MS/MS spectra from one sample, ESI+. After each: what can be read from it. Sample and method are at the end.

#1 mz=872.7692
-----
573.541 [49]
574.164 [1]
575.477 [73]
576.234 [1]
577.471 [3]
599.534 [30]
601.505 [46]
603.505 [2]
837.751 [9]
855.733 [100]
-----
Tentative composition C55H102NO6+. Eluted at 1630 s.

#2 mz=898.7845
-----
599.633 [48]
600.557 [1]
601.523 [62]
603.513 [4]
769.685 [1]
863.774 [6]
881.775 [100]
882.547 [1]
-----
Tentative composition C57H104NO6+. A better scan would help confirm this. Eluted at 1632 s.

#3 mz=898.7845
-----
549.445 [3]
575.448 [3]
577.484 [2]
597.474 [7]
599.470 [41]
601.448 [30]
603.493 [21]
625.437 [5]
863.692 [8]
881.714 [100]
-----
Tentative composition C57H104NO6+. Some main peaks are unassigned, so the spectrum may be mixed. Eluted at 1643 s.

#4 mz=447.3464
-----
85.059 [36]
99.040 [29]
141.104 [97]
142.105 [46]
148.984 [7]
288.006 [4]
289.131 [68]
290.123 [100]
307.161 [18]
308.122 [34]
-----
Tentative composition C28H47O4+. A better scan would help confirm this. Some main peaks are unassigned, so the spectrum may be mixed. Eluted at 1644 s.

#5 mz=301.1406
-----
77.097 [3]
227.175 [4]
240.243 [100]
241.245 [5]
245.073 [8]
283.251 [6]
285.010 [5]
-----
Composition C16H22NaO4+; not identified further. Another ion of the same compound would help confirm this. Eluted at 1652 s.

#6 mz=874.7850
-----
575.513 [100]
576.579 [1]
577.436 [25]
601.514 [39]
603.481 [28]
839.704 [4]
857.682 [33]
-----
Composition C55H104NO6+; not identified further. Eluted at 1655 s.

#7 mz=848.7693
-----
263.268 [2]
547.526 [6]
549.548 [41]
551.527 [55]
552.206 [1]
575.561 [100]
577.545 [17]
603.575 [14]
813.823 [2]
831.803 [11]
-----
Composition C53H102NO6+; not identified further. A better scan would help confirm this. Eluted at 1662 s.

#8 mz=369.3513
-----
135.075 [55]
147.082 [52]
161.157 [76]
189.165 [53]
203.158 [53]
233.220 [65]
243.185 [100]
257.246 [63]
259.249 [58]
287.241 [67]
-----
Composition C27H45+; not identified further. A better scan would help confirm this. Some main peaks are unassigned, so the spectrum may be mixed. Eluted at 1675 s.

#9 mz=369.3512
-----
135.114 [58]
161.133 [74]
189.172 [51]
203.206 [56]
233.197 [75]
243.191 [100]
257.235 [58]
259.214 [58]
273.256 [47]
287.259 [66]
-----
Tentative composition C27H45+. A better scan would help confirm this. Some main peaks are unassigned, so the spectrum may be mixed. Eluted at 1683 s.

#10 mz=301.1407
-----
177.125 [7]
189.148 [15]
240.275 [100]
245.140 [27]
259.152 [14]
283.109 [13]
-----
Tentative composition C16H22NaO4+. Eluted at 1687 s.

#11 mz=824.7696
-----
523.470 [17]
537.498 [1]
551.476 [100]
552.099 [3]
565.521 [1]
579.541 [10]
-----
Tentative composition C51H102NO6+. Some main peaks are unassigned, so the spectrum may be mixed. Eluted at 1688 s.

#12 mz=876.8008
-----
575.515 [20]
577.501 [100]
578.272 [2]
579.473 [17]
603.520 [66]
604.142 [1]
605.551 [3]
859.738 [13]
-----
Tentative composition C55H106NO6+. Eluted at 1690 s.

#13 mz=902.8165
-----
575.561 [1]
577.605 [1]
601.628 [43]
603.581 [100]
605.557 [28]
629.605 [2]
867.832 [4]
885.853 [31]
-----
Tentative composition C57H108NO6+. Eluted at 1690 s.

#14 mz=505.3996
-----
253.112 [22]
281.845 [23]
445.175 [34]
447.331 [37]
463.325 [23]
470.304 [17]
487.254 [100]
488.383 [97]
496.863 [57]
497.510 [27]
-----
Tentative composition C30H53N2O4+. A better scan would help confirm this. Eluted at 1691 s.

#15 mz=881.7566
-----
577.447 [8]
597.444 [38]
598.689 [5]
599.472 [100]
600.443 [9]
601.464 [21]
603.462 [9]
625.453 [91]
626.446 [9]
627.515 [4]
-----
Composition C55H102NaO6+; not identified further. A better scan would help confirm this. Eluted at 1692 s.

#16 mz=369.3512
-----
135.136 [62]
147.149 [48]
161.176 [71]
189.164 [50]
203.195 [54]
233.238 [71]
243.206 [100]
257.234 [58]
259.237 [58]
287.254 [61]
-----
Composition C27H45+; not identified further. A better scan would help confirm this. Some main peaks are unassigned, so the spectrum may be mixed. Eluted at 1699 s.

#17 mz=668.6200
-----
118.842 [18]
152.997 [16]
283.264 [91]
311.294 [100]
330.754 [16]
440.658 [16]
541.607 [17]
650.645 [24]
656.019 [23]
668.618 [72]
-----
Tentative composition C41H82NO5+. A better scan would help confirm this. Eluted at 1704 s.

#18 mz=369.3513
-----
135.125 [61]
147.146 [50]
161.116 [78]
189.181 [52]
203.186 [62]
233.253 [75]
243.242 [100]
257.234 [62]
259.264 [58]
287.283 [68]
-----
Tentative composition C27H45+. A better scan would help confirm this. Some main peaks are unassigned, so the spectrum may be mixed. Eluted at 1709 s.

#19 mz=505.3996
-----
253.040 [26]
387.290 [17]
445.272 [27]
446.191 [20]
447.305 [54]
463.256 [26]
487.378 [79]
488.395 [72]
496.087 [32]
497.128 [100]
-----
Tentative composition C30H53N2O4+. A better scan would help confirm this. Eluted at 1710 s.

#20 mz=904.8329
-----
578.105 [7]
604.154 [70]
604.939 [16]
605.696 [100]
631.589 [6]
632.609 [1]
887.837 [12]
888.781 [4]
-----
Tentative composition C57H110NO6+. Eluted at 1711 s.
Peak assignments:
  605.696 C43H89+
  631.589 C38H79O6+

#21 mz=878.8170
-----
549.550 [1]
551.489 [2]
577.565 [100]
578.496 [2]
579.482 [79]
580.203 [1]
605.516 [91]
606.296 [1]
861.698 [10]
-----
Tentative composition C55H108NO6+. A better scan would help confirm this. Eluted at 1713 s.

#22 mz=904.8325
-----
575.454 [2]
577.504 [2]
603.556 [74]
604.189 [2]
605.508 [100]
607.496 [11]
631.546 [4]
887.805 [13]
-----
Tentative composition C57H110NO6+. A better scan would help confirm this. Some main peaks are unassigned, so the spectrum may be mixed. Eluted at 1719 s.

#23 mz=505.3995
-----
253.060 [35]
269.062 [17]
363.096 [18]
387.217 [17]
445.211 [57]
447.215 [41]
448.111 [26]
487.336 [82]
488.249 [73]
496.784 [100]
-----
Tentative composition C30H53N2O4+. A better scan would help confirm this. Some main peaks are unassigned, so the spectrum may be mixed. Eluted at 1720 s.

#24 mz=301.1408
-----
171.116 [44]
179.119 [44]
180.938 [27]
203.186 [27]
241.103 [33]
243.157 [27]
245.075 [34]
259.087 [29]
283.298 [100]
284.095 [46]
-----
Composition C16H22NaO4+; not identified further. Another ion of the same compound would help confirm this. Eluted at 1727 s.

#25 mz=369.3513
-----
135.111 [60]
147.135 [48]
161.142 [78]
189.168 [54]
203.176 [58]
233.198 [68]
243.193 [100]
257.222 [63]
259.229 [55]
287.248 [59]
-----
Tentative composition C27H45+. A better scan would help confirm this. Some main peaks are unassigned, so the spectrum may be mixed. Eluted at 1738 s.

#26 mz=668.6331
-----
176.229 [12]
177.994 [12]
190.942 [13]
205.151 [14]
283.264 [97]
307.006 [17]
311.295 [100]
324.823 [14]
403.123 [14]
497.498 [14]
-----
Tentative composition C45H82NO2+. Eluted at 1743 s.
Peak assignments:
  283.264 C18H35O2+
  311.295 C20H39O2+

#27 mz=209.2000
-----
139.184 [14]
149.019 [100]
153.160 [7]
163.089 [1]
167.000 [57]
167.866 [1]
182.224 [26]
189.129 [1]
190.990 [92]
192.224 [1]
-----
Likely siloxane background ion. A better scan would help confirm this. Eluted at 1746 s.

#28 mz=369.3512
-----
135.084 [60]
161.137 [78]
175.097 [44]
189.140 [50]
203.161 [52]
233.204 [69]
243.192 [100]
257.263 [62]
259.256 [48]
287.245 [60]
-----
Composition C27H45+; not identified further. A better scan would help confirm this. Some main peaks are unassigned, so the spectrum may be mixed. Eluted at 1748 s.

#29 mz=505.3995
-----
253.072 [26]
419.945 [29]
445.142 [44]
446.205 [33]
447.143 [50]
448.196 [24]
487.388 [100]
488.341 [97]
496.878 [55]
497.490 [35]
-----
Tentative composition C30H53N2O4+. Eluted at 1753 s.

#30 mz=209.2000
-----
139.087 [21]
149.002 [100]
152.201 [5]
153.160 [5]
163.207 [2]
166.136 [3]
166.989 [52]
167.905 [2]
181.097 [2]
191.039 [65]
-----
Likely siloxane background ion. A better scan would help confirm this. Eluted at 1757 s.

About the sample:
Acquired on: LTQ Velos ETD
Sample: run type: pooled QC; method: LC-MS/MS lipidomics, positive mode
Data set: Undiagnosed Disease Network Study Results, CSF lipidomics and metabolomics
